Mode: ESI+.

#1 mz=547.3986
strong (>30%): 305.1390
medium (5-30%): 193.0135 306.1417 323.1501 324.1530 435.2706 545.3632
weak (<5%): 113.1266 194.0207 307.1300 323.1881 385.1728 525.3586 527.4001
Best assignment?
Likely formula C33H54O6 ([M+H]+, ion C33H55O6+). Likely class: Benzene and substituted derivatives. Observed at 430 s.
Ranked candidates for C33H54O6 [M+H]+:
- Tris(2-ethylhexyl)trimellitate, CCCCC(CC)COC(=O)c1ccc(C(=O)OCC(CC)CCCC)c(C(=O)OCC(CC)CCCC)c1 0.30
- trioctyl benzene-1,2,4-tricarboxylate, CCCCCCCCOC(=O)c1ccc(C(=O)OCCCCCCCC)c(C(=O)OCCCCCCCC)c1 0.14
- tris(6-methylheptyl) benzene-1,2,4-tricarboxylate, CC(C)CCCCCOC(=O)c1ccc(C(=O)OCCCCCC(C)C)c(C(=O)OCCCCCC(C)C)c1 0.09
- trioctan-2-yl benzene-1,2,4-tricarboxylate, CCCCCCC(C)OC(=O)c1ccc(C(=O)OC(C)CCCCCC)c(C(=O)OC(C)CCCCCC)c1 0.04
- not listed 0.43
Annotated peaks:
- 193.0135 = C9H5O5+
- 305.1390 = C17H21O5+
- 323.1501 = C17H23O6+
- 435.2706 = C25H39O6+

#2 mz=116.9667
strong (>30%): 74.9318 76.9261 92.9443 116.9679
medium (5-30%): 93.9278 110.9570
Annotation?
Reads as inorganic or metal-containing ion. Observed at 433 s.

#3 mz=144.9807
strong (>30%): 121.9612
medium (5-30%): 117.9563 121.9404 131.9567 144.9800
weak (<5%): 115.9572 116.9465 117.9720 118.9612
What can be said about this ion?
Tentative composition C2H7ClO3P+. This scan alone may not settle the call. Much of the strong signal is not assigned to this ion. Observed at 434 s.

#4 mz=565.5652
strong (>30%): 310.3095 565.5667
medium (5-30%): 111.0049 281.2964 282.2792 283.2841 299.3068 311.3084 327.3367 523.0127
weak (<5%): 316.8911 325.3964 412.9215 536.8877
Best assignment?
Tentative composition C36H73N2O2+. Observed at 437 s.
Ranked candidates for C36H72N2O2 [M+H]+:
- N-[2-(hexadecanoylamino)ethyl]octadecanamide, CCCCCCCCCCCCCCCCCC(=O)NCCNC(=O)CCCCCCCCCCCCCCC 0.39
- N-[4-(hexadecanoylamino)butyl]hexadecanamide, CCCCCCCCCCCCCCCC(=O)NCCCCNC(=O)CCCCCCCCCCCCCCC 0.06
- not listed 0.55
Annotated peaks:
- 281.2964 = C18H37N2+
- 282.2792 = C18H36NO+
- 299.3068 = C18H39N2O+
- 310.3095 = C20H40NO+
- 327.3367 = C20H43N2O+
- 565.5667 = C36H73N2O2+ (precursor)

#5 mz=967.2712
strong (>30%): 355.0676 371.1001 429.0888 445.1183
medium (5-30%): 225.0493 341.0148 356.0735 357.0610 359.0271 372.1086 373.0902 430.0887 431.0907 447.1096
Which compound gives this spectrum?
Reads as siloxane background ion. This scan alone may not settle the call. Observed at 437 s.

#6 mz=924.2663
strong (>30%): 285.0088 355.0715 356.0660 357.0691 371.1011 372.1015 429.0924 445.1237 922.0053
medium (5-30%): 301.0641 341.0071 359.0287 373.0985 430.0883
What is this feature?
Reads as siloxane background ion. This scan alone may not settle the call. Observed at 438 s.

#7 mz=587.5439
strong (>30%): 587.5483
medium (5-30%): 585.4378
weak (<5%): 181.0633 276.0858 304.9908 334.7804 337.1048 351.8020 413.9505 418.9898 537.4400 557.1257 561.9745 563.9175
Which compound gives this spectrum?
Ion formula C36H72N2NaO2+; adduct and structure open. This ion alone may not settle the call. Observed at 442 s.

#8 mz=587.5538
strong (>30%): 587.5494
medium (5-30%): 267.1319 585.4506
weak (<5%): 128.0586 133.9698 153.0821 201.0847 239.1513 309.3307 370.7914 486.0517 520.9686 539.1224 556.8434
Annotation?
Ion formula C36H72N2NaO2+; adduct and structure open. This ion alone may not settle the call. Observed at 443 s.

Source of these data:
Source: Homo sapiens
Mass spectrometer: maXis
Clinical group: healthy
Material: urine
Study: DrugMetabolism
Tags: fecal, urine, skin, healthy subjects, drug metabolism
